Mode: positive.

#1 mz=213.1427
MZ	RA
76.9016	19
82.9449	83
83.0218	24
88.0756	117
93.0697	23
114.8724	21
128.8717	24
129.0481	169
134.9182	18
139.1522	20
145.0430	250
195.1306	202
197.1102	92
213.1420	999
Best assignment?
Unknown. RT 4.1 min.

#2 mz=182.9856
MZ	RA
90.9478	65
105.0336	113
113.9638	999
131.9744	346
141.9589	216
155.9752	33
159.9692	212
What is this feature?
Likely inorganic or metal-containing ion. Estimated probability 0.80. RT 4.2 min.

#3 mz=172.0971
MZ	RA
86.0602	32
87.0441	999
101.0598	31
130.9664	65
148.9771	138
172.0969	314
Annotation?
Ion formula probably C8H14NO3+. This spectrum alone may not be enough to confirm it. Estimated probability 0.60. RT 4.2 min.
Annotated peaks: m/z 87.0441 C4H7O2+; m/z 172.0969 precursor

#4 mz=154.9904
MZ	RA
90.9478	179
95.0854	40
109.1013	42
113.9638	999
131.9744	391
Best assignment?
Likely iron adduct ion: FeC4H7N2O+. Estimated probability 0.92. RT 4.3 min.

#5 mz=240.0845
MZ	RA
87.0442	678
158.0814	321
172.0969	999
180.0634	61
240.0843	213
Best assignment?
Formula candidates: C9H15NNaO5+ 0.26. RT 4.3 min.

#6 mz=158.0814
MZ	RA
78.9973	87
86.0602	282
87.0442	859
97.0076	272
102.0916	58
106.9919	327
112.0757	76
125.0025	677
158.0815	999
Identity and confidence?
Ion formula probably C7H12NO3+. RT 4.6 min.

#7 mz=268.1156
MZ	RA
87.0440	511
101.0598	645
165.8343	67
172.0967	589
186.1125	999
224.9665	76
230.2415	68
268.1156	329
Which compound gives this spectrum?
Formula candidates: C11H19NNaO5+ 0.13. RT 4.6 min.

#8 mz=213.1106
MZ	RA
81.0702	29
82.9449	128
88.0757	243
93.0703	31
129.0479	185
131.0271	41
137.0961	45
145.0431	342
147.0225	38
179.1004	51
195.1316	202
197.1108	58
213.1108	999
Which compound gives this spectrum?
Unassigned. RT 4.7 min.

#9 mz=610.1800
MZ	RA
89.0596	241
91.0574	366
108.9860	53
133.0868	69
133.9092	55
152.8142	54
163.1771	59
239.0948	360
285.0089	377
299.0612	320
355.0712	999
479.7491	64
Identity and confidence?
Likely siloxane background ion. Estimated probability 0.95. RT 4.7 min.

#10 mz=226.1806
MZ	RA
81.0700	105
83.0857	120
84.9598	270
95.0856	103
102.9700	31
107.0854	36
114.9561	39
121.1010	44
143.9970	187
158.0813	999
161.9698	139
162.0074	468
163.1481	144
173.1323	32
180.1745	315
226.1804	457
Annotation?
Ion formula probably C13H24NO2+. Another ion of the same compound would help confirm this. Much of the strong signal is not assigned to this ion. RT 4.7 min.

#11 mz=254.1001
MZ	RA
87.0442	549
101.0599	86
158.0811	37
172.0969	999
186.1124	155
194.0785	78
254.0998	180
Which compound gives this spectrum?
Tentatively 2-[acetyl(2-acetyloxyethyl)amino]ethyl acetate, CC(=O)OCCN(CCOC(C)=O)C(C)=O (C10H17NO5, [M+Na]+). Likely class: Carboxylic acids and derivatives. Estimated probability 0.65. RT 4.8 min.
Annotated peaks: m/z 87.0442 C4H7O2+; m/z 101.0599 C5H9O2+; m/z 172.0969 C8H14NO3+; m/z 186.1124 C9H16NO3+; m/z 194.0785 C8H13NNaO3+; m/z 254.0998 precursor
Candidates for C10H17NO5 [M+Na]+, with the chance of each: 2-[acetyl(2-acetyloxyethyl)amino]ethyl acetate, CC(=O)OCCN(CCOC(C)=O)C(C)=O: 65%; something else: 35%

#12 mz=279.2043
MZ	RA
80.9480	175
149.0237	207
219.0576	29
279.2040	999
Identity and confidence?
Composition C14H28N2NaO2+; not identified further. Another ion of the same compound would help confirm this. RT 4.9 min.

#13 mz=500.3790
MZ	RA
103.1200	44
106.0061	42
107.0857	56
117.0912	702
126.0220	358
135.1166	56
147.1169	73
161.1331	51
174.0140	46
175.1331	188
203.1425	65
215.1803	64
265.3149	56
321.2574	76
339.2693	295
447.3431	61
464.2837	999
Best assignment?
No confident match or formula. RT 4.9 min.

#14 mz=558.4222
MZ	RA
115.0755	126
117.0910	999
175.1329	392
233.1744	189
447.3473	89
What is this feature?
Tentatively PPG (9), CC(O)COC(C)COC(C)COC(C)COC(C)COC(C)COC(C)COC(C)COC(C)CO (C27H56O10, [M+NH4]+). Likely class: Organooxygen compounds. Estimated probability 0.67. RT 5.2 min.
Annotated peaks: m/z 115.0755 C6H11O2+; m/z 117.0910 C6H13O2+; m/z 175.1329 C9H19O3+; m/z 233.1744 C12H25O4+
Candidates for C27H56O10 [M+NH4]+, with the chance of each: PPG (9), CC(O)COC(C)COC(C)COC(C)COC(C)COC(C)COC(C)COC(C)COC(C)CO: 67%; something else: 33%

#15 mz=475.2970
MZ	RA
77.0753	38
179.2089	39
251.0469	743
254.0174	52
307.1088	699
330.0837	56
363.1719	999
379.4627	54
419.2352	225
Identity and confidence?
Tentatively bis(2,4-ditert-butylphenyl) hydrogen phosphate, CC(C)(C)c1ccc(OP(=O)(O)Oc2ccc(C(C)(C)C)cc2C(C)(C)C)c(C(C)(C)C)c1 (C28H43O4P, [M+H]+). Likely class: Organic phosphoric acids and derivatives. Estimated probability 0.59. RT 5.3 min.
Annotated peaks: m/z 251.0469 C12H12O4P+; m/z 307.1088 C16H20O4P+; m/z 363.1719 C20H28O4P+; m/z 419.2352 C24H36O4P+
Candidates for C28H43O4P [M+H]+, with the chance of each: bis(2,4-ditert-butylphenyl) hydrogen phosphate, CC(C)(C)c1ccc(OP(=O)(O)Oc2ccc(C(C)(C)C)cc2C(C)(C)C)c(C(C)(C)C)c1: 59%; something else: 41%

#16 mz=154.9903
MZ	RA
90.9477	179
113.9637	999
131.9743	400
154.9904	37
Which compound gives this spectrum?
Likely inorganic or metal-containing ion. Estimated probability 0.80. RT 5.3 min.

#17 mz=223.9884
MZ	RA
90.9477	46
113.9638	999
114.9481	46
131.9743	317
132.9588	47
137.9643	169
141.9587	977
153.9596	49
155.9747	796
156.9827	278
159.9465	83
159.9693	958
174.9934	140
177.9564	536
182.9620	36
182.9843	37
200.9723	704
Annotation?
Likely inorganic or metal-containing ion. Estimated probability 0.80. RT 5.3 min.

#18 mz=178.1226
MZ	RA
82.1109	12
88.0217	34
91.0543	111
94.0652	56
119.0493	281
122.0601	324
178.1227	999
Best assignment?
Composition C11H16NO+; not identified further. A better scan would help confirm this. Estimated probability 0.98. RT 5.3 min.
Annotated peaks: m/z 91.0543 C7H7+; m/z 94.0652 C6H8N+; m/z 119.0493 C8H7O+; m/z 122.0601 C7H8NO+; m/z 178.1227 precursor
Candidates for C11H16NO [M]+, with the chance of each: trimethyl(phenacyl)azanium, C[N+](C)(C)CC(=O)c1ccccc1: 13%; (2-formylphenyl)methyl-trimethylazanium, C[N+](C)(C)Cc1ccccc1C=O: 5%; something else: 82%

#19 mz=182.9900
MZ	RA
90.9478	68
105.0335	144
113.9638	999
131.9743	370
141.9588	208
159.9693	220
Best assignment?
Likely inorganic or metal-containing ion. Estimated probability 0.80. RT 5.4 min.

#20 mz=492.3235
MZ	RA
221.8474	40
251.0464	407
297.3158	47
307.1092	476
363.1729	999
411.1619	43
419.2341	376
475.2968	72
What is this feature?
Tentatively bis(2,4-ditert-butylphenyl) hydrogen phosphate, CC(C)(C)c1ccc(OP(=O)(O)Oc2ccc(C(C)(C)C)cc2C(C)(C)C)c(C(C)(C)C)c1 (C28H43O4P, [M+NH4]+). Likely class: Organic phosphoric acids and derivatives. Estimated probability 0.63. RT 5.4 min.
Annotated peaks: m/z 251.0464 C12H12O4P+; m/z 297.3158 C20H41O+; m/z 307.1092 C16H20O4P+; m/z 363.1729 C20H28O4P+; m/z 419.2341 C24H36O4P+; m/z 475.2968 C28H44O4P+
Candidates for C28H43O4P [M+NH4]+, with the chance of each: bis(2,4-ditert-butylphenyl) hydrogen phosphate, CC(C)(C)c1ccc(OP(=O)(O)Oc2ccc(C(C)(C)C)cc2C(C)(C)C)c(C(C)(C)C)c1: 63%; bis(2,6-ditert-butylphenyl) hydrogen phosphate, CC(C)(C)c1cccc(C(C)(C)C)c1OP(=O)(O)Oc1c(C(C)(C)C)cccc1C(C)(C)C: 4%; bis(3,5-ditert-butylphenyl) hydrogen phosphate, CC(C)(C)c1cc(OP(=O)(O)Oc2cc(C(C)(C)C)cc(C(C)(C)C)c2)cc(C(C)(C)C)c1: 3%; something else: 30%

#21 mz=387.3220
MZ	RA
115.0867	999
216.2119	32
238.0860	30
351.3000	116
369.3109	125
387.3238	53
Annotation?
[M+H]+ of C21H42N2O4; a weak lead is 3-hydroxyhexadecanoyl ornithine, CCCCCCCCCCCCCC(O)CC(=O)NC(CCCN)C(=O)O or something close to it. Likely class: Carboxylic acids and derivatives. Estimated probability 0.61. RT 5.4 min.
Annotated peaks: m/z 115.0867 C5H11N2O+; m/z 351.3000 C21H39N2O2+; m/z 369.3109 C21H41N2O3+; m/z 387.3238 precursor
Candidates for C21H42N2O4 [M+H]+, with the chance of each: 3-hydroxyhexadecanoyl ornithine, CCCCCCCCCCCCCC(O)CC(=O)NC(CCCN)C(=O)O: 61%; something else: 39%

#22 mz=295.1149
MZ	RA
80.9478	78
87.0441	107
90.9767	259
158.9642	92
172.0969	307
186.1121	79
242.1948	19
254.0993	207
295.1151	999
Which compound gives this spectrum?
No annotation. RT 5.4 min.

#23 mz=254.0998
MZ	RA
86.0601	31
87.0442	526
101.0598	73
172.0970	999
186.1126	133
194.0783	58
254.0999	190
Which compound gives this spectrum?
Tentatively 2-[acetyl(2-acetyloxyethyl)amino]ethyl acetate, CC(=O)OCCN(CCOC(C)=O)C(C)=O (C10H17NO5, [M+Na]+). Likely class: Carboxylic acids and derivatives. Estimated probability 0.65. RT 5.4 min.
Annotated peaks: m/z 87.0442 C4H7O2+; m/z 101.0598 C5H9O2+; m/z 172.0970 C8H14NO3+; m/z 186.1126 C9H16NO3+; m/z 194.0783 C8H13NNaO3+; m/z 254.0999 precursor
Candidates for C10H17NO5 [M+Na]+, with the chance of each: 2-[acetyl(2-acetyloxyethyl)amino]ethyl acetate, CC(=O)OCCN(CCOC(C)=O)C(C)=O: 65%; something else: 35%

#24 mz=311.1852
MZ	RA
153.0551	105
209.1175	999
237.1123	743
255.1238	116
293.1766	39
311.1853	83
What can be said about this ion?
C17H27O5+; most likely C17H26O5 as [M+H]+. No structure assigned. Estimated probability 0.83. RT 5.5 min.
Annotated peaks: m/z 153.0551 C8H9O3+; m/z 209.1175 C12H17O3+; m/z 237.1123 C13H17O4+; m/z 255.1238 C13H19O5+; m/z 311.1853 precursor

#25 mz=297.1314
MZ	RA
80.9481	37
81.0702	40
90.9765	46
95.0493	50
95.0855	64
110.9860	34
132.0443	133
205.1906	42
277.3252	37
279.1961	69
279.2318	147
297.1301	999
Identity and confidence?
No confident match or formula. RT 5.5 min.

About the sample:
Acquired on: Q Exactive
Study design: Coral reef dissolved organic matter was extracted from incubation experiments in Hawaii and analysed by untargeted LC-MS/MS. The design likely compares incubations with different benthic organisms and water sources.
Sample: run type: blank
Title: Coral reef DOM - REACTOME Hawaii 2017
Tags: Coral, Incubation, Marine DOM
